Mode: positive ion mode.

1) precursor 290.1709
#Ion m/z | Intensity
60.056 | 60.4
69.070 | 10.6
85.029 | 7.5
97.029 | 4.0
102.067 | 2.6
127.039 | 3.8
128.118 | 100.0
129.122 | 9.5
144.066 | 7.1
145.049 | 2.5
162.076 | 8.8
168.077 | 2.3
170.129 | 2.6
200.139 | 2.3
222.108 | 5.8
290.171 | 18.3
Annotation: Small ions: 144.066 C6H10NO3+, 128.118 C6H14N3+, 85.029 C4H5O2+, 69.070 C5H9+. Observed at 0.9 min.

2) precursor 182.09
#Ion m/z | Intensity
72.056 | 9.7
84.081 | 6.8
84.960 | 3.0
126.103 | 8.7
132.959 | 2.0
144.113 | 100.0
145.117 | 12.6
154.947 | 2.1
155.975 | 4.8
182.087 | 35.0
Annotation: Small ions: 126.103 C6H12N3+, 84.081 C5H10N+. Observed at 1.0 min.

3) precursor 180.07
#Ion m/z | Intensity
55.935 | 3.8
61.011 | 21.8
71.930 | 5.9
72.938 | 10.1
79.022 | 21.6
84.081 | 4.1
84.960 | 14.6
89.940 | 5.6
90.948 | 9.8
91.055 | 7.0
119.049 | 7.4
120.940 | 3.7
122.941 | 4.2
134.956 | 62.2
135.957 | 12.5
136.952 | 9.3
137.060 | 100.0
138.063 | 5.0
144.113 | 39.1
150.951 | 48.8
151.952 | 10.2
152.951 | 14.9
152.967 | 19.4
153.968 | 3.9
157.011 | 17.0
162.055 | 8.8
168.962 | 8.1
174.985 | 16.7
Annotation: No annotation. Observed at 1.1 min.

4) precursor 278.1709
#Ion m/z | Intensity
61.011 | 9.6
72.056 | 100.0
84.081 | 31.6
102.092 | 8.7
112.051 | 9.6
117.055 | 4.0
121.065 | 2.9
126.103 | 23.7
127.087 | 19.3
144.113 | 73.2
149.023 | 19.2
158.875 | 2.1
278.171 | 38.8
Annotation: Small ions: 144.113 C6H14N3O+, 126.103 C6H12N3+, 102.092 C5H12NO+, 84.081 C5H10N+. Observed at 1.1 min.

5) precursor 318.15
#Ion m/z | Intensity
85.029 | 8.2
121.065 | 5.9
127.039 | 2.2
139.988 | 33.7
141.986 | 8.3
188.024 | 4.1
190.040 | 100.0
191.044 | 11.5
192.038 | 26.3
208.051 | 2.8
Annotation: Small ions: 121.065 C8H9O+, 85.029 C4H5O2+. Observed at 1.2 min.

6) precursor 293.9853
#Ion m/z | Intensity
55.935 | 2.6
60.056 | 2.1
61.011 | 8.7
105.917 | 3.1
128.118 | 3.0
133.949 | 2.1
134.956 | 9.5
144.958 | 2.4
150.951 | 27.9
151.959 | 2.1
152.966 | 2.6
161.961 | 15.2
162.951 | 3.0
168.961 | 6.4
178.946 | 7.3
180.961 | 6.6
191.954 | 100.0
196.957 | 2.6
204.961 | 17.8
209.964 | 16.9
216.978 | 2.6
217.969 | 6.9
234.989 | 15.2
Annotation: Reads as inorganic or metal-containing ion. Observed at 1.2 min.

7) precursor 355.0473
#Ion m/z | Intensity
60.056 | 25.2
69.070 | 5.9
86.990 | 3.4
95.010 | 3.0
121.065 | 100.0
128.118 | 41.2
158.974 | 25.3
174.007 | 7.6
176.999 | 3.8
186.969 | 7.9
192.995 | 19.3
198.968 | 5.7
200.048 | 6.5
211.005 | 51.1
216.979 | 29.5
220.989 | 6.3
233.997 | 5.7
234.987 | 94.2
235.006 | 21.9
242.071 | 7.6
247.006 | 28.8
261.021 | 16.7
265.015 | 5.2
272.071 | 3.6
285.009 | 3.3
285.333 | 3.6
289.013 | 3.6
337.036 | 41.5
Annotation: Small ions: 128.118 C6H14N3+, 69.070 C5H9+. Observed at 1.2 min.

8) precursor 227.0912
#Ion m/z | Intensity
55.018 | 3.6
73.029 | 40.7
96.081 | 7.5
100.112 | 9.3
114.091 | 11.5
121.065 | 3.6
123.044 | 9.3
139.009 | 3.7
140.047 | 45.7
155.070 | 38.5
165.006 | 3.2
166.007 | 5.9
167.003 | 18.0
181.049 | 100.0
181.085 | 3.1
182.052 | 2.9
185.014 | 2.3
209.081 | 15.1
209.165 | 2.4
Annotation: Small ions: 96.081 C6H10N+, 73.029 C3H5O2+. Observed at 1.4 min.

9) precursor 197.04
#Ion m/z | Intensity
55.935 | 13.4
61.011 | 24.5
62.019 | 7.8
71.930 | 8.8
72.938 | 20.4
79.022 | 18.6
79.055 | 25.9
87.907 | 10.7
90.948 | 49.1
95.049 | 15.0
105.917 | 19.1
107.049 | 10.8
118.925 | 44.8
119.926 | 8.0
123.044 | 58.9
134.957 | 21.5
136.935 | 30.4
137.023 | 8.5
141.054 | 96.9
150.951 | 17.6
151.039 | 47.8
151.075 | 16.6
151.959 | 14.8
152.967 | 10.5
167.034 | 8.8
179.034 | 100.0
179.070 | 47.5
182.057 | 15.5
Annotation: Small ions: 107.049 C7H7O+, 95.049 C6H7O+, 79.055 C6H7+. Observed at 1.5 min.

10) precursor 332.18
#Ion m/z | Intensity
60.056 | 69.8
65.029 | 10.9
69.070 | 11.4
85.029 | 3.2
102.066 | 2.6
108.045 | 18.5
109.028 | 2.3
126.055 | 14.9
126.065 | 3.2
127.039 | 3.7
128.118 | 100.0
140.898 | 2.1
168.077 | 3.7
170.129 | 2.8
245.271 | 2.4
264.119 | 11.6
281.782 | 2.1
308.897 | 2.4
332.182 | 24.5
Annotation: Small ions: 128.118 C6H14N3+, 108.045 C6H6NO+, 69.070 C5H9+. Observed at 1.5 min.

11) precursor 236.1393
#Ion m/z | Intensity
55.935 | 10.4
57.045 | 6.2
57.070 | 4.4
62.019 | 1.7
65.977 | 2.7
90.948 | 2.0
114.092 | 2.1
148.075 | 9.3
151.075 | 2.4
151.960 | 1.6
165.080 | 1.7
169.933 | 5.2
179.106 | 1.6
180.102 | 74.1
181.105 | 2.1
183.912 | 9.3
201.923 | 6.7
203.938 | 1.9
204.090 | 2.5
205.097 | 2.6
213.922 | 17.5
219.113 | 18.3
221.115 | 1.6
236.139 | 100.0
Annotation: Small ions: 57.070 C4H9+, 57.045 C2H5N2+. Observed at 1.5 min.

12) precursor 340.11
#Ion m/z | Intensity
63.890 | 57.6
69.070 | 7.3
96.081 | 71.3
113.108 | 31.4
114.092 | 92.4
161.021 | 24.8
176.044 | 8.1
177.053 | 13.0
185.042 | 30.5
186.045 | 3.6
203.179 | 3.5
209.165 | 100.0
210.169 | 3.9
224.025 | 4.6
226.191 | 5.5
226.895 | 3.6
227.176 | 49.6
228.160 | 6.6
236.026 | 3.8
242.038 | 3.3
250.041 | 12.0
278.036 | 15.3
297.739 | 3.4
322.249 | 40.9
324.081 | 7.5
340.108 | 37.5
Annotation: Tentative composition C14H20NaO8+. What was isolated is the M+1 isotope of that ion. Observed at 1.7 min.

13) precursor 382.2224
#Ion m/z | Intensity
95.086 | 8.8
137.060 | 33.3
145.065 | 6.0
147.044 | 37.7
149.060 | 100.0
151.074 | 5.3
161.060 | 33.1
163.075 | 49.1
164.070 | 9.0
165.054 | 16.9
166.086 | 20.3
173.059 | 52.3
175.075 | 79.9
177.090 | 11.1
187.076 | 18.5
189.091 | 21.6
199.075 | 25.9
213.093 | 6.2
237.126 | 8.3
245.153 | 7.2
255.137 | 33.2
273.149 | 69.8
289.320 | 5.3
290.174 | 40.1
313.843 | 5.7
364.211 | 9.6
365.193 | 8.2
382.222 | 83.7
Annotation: Small ions: 95.086 C7H11+. Observed at 1.7 min.

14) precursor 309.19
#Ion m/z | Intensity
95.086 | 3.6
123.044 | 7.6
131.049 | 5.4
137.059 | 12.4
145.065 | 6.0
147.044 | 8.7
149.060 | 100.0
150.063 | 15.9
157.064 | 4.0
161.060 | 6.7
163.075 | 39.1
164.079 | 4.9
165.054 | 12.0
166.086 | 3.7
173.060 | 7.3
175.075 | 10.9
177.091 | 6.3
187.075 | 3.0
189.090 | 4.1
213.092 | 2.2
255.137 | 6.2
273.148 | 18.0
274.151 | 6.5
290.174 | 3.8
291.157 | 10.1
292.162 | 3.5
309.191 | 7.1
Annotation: Tentative composition C17H26NO4+. What was isolated is the M+1 isotope of that ion. Observed at 1.8 min.

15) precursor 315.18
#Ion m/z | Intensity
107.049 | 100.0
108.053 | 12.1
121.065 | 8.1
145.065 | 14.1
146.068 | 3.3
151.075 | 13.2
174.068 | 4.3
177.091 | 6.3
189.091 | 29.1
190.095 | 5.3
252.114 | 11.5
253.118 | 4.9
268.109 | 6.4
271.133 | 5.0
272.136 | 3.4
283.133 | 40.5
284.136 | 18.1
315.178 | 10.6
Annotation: Tentative composition C19H24NO3+. What was isolated is the M+1 isotope of that ion. Observed at 1.9 min.

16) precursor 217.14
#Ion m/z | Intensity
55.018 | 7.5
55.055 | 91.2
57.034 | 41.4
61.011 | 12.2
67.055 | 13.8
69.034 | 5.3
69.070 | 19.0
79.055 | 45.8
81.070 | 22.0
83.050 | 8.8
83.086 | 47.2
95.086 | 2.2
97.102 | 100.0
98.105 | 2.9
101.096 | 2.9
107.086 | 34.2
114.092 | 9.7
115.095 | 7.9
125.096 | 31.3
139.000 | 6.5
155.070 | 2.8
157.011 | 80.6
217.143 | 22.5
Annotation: Unknown. Observed at 1.9 min.

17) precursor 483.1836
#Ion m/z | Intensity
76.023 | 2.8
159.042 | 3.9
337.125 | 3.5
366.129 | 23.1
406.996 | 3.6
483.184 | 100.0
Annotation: No confident match or formula. Observed at 1.9 min.

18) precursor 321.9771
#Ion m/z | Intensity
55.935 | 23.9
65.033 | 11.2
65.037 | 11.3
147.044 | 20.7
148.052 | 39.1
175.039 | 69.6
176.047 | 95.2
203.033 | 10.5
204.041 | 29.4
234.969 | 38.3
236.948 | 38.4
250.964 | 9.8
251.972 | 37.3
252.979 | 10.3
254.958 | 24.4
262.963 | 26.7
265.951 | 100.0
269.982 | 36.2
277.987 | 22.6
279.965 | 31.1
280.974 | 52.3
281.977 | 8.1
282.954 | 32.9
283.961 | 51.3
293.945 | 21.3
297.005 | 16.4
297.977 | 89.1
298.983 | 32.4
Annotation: Reads as inorganic or metal-containing ion. Observed at 2.1 min.

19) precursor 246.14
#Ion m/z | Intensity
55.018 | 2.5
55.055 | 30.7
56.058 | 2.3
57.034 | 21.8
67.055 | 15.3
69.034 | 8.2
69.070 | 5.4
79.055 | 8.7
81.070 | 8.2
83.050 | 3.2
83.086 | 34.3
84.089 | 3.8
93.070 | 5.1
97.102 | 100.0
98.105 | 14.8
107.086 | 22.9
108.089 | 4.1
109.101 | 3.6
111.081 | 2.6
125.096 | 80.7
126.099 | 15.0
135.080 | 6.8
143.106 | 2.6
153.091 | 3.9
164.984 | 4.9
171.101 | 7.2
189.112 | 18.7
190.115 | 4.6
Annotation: No annotation. Observed at 2.2 min.

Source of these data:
Source: Euphorbiaceae
Mass spectrometer: Q-Exactive Plus
Study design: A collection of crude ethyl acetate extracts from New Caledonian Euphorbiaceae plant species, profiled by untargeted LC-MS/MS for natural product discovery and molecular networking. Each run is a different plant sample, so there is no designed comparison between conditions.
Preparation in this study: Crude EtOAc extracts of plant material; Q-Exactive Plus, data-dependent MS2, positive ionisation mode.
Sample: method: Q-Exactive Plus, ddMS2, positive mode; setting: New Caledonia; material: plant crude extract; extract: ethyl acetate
Data set: New Caledonian Euphorbiaceae part1
